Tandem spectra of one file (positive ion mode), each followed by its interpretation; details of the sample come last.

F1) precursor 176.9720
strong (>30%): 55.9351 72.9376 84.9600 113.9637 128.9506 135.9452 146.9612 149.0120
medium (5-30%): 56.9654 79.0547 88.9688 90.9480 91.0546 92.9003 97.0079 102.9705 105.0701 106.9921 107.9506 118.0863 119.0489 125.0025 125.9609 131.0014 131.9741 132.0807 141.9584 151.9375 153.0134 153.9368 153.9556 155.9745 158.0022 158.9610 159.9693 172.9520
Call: Reads as inorganic or metal-containing ion. Elutes at 6.5 min.

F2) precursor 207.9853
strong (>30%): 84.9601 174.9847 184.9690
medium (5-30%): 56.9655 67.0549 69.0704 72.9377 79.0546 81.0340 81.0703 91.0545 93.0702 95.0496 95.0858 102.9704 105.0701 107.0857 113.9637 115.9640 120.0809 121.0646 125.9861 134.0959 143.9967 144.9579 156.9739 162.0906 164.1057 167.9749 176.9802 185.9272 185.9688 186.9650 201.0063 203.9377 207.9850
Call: Reads as inorganic or metal-containing ion. A better scan would help confirm this. Elutes at 6.5 min.

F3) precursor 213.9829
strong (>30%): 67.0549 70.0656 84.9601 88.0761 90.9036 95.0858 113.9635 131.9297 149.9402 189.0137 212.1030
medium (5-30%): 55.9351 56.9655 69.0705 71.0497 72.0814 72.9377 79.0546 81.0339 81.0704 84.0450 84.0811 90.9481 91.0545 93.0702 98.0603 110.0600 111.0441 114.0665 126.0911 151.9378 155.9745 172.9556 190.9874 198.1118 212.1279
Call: Reads as inorganic or metal-containing ion. A better scan would help confirm this. Elutes at 6.5 min.

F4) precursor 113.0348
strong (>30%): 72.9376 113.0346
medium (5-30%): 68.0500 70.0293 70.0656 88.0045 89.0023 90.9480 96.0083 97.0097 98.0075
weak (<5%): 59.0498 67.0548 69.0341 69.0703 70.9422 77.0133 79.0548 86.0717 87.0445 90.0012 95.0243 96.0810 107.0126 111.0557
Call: Composition C4H5N2O2+; not identified further. Some main peaks are unassigned, so the spectrum may be mixed. Elutes at 6.5 min.

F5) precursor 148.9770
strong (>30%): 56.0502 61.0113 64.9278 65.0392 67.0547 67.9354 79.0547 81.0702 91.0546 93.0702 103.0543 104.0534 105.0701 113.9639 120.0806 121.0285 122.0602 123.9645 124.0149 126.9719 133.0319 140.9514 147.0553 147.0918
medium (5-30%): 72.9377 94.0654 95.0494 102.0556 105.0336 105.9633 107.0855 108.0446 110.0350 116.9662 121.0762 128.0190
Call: Reads as inorganic or metal-containing ion. A better scan would help confirm this. Elutes at 6.5 min.

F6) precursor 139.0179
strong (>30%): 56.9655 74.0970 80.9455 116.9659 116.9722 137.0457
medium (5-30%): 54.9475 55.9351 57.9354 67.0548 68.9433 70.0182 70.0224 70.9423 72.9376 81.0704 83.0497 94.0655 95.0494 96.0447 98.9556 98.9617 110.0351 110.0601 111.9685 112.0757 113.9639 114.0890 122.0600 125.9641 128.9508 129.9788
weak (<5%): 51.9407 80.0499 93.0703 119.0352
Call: Reads as inorganic or metal-containing ion. A better scan would help confirm this. Elutes at 6.5 min.

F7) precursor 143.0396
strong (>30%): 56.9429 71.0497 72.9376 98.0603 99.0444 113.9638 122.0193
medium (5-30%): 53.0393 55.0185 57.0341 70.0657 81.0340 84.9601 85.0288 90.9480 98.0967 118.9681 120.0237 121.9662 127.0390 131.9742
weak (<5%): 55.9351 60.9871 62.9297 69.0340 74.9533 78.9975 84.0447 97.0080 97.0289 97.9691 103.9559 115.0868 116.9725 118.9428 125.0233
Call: Reads as inorganic or metal-containing ion. A better scan would help confirm this. Elutes at 6.5 min.

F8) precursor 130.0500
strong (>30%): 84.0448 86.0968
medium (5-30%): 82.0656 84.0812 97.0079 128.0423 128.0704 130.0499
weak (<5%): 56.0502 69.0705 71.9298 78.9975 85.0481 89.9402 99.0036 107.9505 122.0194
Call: [M+H]+ of C5H7NO3; probably Pyroglutamic acid, O=C1CCC(C(=O)O)N1 or a near isomer. Likely class: Carboxylic acids and derivatives. Elutes at 6.6 min.
Annotated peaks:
130.0499 precursor
84.0448 C4H6NO+ (loss of CH2O2)
56.0502 C3H6N+ (loss of C2H2O3)
Candidates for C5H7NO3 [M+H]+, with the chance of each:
Pyroglutamic acid, O=C1CCC(C(=O)O)N1: 41%
4-hydroxy-2,3-dihydro-1H-pyrrole-2-carboxylic acid, O=C(O)C1CC(O)=CN1: 3%
something else: 56%

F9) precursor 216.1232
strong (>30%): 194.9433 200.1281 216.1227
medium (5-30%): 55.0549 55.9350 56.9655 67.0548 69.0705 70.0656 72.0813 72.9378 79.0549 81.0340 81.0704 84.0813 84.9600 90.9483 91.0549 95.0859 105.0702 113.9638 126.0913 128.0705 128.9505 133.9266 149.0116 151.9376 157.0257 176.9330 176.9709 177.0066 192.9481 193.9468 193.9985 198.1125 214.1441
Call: Composition C10H18NO4+; not identified further. A better scan would help confirm this. Elutes at 6.6 min.

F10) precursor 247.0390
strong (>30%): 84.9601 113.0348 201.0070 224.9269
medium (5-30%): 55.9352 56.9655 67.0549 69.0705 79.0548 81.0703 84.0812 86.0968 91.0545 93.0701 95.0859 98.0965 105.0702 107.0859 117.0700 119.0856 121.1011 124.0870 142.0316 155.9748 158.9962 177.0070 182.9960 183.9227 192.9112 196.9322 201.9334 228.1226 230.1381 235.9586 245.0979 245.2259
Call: By mass alone: 113.0348 C4H5N2O2+, 107.0859 C8H11+, 105.0702 C8H9+, 95.0859 C7H11+, 93.0701 C7H9+, 91.0545 C7H7+, 84.0812 C5H10N+, 81.0703 C6H9+, 79.0548 C6H7+, 69.0705 C5H9+, 67.0549 C5H7+. Possible markers: 91.0545 (benzyl or tropylium), 84.0812 (lysine or pipecolate immonium). Elutes at 6.6 min.

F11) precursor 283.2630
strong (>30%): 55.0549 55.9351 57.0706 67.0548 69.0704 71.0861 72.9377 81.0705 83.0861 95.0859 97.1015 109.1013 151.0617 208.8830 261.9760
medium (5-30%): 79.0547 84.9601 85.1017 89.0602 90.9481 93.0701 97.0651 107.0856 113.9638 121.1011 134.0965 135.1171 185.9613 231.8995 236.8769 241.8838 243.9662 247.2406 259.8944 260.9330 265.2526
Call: C18H35O2+; most likely C18H34O2 as [M+H]+. No structure assigned. Likely class: Fatty Acyls. Elutes at 6.6 min.
Annotated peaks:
265.2526 C18H33O+ (loss of H2O)
135.1171 C10H15+ (loss of C8H20O2)
121.1011 C9H13+ (loss of C9H22O2)
109.1013 C8H13+ (loss of C10H22O2)
107.0856 C8H11+ (loss of C10H24O2)
97.1015 C7H13+ (loss of C11H22O2)
97.0651 C6H9O+ (loss of C12H26O)
95.0859 C7H11+ (loss of C11H24O2)
93.0701 C7H9+ (loss of C11H26O2)
85.1017 C6H13+ (loss of C12H22O2)
83.0861 C6H11+
81.0705 C6H9+
79.0547 C6H7+
71.0861 C5H11+
69.0704 C5H9+
67.0548 C5H7+
57.0706 C4H9+
55.0549 C4H7+

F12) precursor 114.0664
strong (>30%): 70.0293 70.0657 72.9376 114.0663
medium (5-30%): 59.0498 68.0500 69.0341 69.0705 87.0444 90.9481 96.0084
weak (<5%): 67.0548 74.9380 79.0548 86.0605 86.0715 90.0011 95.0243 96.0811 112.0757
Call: Tentative composition C4H8N3O+. Elutes at 6.6 min.

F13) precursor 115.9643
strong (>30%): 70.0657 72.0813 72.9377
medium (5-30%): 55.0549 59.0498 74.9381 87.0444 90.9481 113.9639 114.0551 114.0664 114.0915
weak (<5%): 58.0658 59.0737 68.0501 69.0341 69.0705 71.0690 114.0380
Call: Not annotated. Elutes at 6.6 min.

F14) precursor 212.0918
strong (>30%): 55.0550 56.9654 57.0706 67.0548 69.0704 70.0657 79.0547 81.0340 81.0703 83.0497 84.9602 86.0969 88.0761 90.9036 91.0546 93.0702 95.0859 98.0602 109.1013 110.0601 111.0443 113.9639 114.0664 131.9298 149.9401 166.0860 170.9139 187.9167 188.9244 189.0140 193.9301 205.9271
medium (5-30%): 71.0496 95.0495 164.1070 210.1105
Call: Tentative composition C10H14NO4+. Elutes at 6.6 min.
Annotated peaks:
166.0860 C9H12NO2+ (loss of CH2O2)
111.0443 C6H7O2+ (loss of C4H7NO2)
110.0601 C6H8NO+ (loss of C4H6O3)
109.1013 C8H13+ (loss of C2HNO4)
98.0602 C5H8NO+ (loss of C5H6O3)
95.0859 C7H11+ (loss of C3H3NO4)
95.0495 C6H7O+ (loss of C4H7NO3)
93.0702 C7H9+ (loss of C3H5NO4)
91.0546 C7H7+ (loss of C3H7NO4)
88.0761 C4H10NO+ (loss of C6H4O3)
83.0497 C5H7O+ (loss of C5H7NO3)
81.0703 C6H9+ (loss of C4H5NO4)
81.0340 C5H5O+ (loss of C5H9NO3)
79.0547 C6H7+ (loss of C4H7NO4)
71.0496 C4H7O+ (loss of C6H7NO3)
70.0657 C4H8N+ (loss of C6H6O4)
69.0704 C5H9+ (loss of C5H5NO4)
67.0548 C5H7+ (loss of C5H7NO4)
57.0706 C4H9+ (loss of C6H5NO4)
55.0550 C4H7+ (loss of C6H7NO4)

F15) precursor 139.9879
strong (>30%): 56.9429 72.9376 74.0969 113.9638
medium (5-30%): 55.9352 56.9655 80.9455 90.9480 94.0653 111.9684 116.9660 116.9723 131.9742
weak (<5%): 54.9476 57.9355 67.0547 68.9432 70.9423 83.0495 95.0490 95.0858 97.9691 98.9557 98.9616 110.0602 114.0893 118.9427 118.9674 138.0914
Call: Reads as inorganic or metal-containing ion. Elutes at 6.6 min.

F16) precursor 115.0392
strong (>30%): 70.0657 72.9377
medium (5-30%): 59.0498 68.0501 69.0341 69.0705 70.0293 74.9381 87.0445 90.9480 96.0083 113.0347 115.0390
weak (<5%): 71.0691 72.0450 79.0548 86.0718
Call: By mass alone: 87.0445 C4H7O2+, 70.0293 C3H4NO+, 69.0341 C4H5O+, 59.0498 C3H7O+. Elutes at 6.6 min.

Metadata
Instrument: Q Exactive Plus
Sample metadata: method: C8 column, positive mode, Q Exactive Plus; run type: pooled QC
Project: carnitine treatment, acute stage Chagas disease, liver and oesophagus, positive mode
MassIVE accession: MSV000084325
